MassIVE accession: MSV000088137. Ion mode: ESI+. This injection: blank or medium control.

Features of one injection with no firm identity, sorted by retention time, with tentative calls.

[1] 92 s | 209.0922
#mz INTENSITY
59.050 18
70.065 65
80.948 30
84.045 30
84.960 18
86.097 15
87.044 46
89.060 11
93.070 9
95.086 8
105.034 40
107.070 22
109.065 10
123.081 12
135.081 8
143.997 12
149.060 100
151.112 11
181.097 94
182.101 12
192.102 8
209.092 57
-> Ion formula probably C10H13N2O3+. Estimated probability 0.83.
Fragment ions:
59.050 = C3H7O+
70.065 = C4H8N+
84.045 = C4H6NO+
87.044 = C4H7O2+
89.060 = C4H9O2+
93.070 = C7H9+
95.086 = C7H11+
105.034 = C7H5O+
109.065 = C7H9O+
135.081 = C9H11O+ loss of CH2N2O2
149.060 = C9H9O2+ loss of CH4N2O
181.097 = C9H13N2O2+ loss of CO
209.092 = C10H13N2O3+ (precursor)

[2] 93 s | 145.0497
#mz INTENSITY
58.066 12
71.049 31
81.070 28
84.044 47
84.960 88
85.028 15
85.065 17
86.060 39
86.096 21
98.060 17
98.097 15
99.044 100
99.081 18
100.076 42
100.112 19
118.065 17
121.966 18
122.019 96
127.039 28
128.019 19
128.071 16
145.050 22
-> Mass differences fit H2O to 127.039, CH2O2 to 99.044, C2H4O2 to 85.028, C2H2O3 to 71.049. Small ions: 127.039 C6H7O3+, 99.044 C5H7O2+, 85.065 C5H9O+, 85.028 C4H5O2+, 84.044 C4H6NO+, 71.049 C4H7O+. Often a marker: 84.044 (glutamate or glutamine fragment); isomers are possible.

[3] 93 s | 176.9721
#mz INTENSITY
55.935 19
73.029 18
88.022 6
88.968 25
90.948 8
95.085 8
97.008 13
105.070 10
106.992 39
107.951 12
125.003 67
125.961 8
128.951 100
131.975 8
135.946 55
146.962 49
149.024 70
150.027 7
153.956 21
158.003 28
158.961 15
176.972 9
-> Likely inorganic or metal-containing ion. Estimated probability 0.80.

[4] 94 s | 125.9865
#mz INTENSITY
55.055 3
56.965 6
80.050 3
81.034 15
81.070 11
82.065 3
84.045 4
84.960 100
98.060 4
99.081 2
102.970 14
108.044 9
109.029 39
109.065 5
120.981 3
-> Likely inorganic or metal-containing ion. Estimated probability 0.80.

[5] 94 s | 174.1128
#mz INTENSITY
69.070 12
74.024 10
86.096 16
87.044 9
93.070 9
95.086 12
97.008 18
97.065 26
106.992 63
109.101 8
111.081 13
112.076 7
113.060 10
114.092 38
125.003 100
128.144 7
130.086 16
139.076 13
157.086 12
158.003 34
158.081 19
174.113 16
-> Ion formula probably C8H16NO3+. Much of the strong signal is not assigned to this ion.

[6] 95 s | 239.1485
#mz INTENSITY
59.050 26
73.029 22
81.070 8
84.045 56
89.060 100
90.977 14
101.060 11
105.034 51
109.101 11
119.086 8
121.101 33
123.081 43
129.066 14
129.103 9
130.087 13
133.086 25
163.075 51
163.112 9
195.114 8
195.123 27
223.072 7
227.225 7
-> Small ions: 133.086 C6H13O3+, 130.087 C6H12NO2+, 129.103 C6H13N2O+, 129.066 C5H9N2O2+, 121.101 C9H13+, 119.086 C9H11+, 109.101 C8H13+, 89.060 C4H9O2+, 84.045 C4H6NO+, 81.070 C6H9+, 59.050 C3H7O+. Often a marker: 133.086 (polyethylene glycol unit), 89.060 (polyethylene glycol unit), 84.045 (glutamate or glutamine fragment); isomers are possible.

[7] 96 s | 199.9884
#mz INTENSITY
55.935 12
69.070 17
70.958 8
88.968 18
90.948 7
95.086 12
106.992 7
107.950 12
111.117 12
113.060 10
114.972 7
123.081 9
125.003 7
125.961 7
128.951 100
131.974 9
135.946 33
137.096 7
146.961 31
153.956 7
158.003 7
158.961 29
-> Likely inorganic or metal-containing ion. Estimated probability 0.80.

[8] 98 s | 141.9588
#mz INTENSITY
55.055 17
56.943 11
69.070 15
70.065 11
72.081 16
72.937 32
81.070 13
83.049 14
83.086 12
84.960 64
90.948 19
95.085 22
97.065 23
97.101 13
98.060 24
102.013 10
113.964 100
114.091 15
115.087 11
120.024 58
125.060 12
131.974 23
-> Reads as iron adduct ion (FeC3H4NO2+). Estimated probability 0.97.
